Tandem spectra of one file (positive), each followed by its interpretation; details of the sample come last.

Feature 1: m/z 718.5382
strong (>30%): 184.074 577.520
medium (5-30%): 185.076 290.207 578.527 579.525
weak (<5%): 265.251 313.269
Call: Ion formula probably C39H77NO8P+. (p = 0.81). Retention time: 8.8 min.
Fragment ions: m/z 184.074 C5H15NO4P+ | m/z 265.251 C18H33O+ | m/z 577.520 C37H69O4+ | m/z 578.527 C33H73NO4P+

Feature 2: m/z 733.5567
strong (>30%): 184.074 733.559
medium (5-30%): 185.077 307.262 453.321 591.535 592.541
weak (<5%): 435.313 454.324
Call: The ion is C40H79NO8P+. Likely class: Glycerophospholipids. What was isolated is the M+1 isotope of that ion. (p = 0.91). Retention time: 10.3 min.

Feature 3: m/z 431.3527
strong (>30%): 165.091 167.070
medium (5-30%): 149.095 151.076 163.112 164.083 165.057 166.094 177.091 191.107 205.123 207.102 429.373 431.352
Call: Ion formula probably C28H47O3+. This scan alone may not settle the call. (p = 0.62). Retention time: 10.5 min.
Candidates for C28H46O3 [M+H]+, with the chance of each: CC1=C(C)C2=C(CCC(C)(CCCC(C)CCCC(C)CCCC(C)C)O2)C(=O)C1=O (0.06) | CC(=CCC1=C(O)C(C)=C(C)C(=O)C1=O)CCCC(C)CCCC(C)CCCC(C)C (0.03) | Cc1c(O)cc2c(c1C)OC(C)(CCCC(C)CCCC(C)CCCC(C)C)CC2=O (0.03) | something else (0.88)
Fragment ions: m/z 151.076 C9H11O2+ | m/z 163.112 C11H15O+ | m/z 164.083 C10H12O2+• | m/z 165.091 C10H13O2+ | m/z 167.070 C9H11O3+ | m/z 177.091 C11H13O2+ | m/z 191.107 C12H15O2+ | m/z 205.123 C13H17O2+ | m/z 207.102 C12H15O3+ | m/z 431.352 precursor

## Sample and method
Mass spectrometer: maXis
Run type: blank
Method: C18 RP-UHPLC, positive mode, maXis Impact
Project: GFOP - Food - Plate8 normalLQ
MassIVE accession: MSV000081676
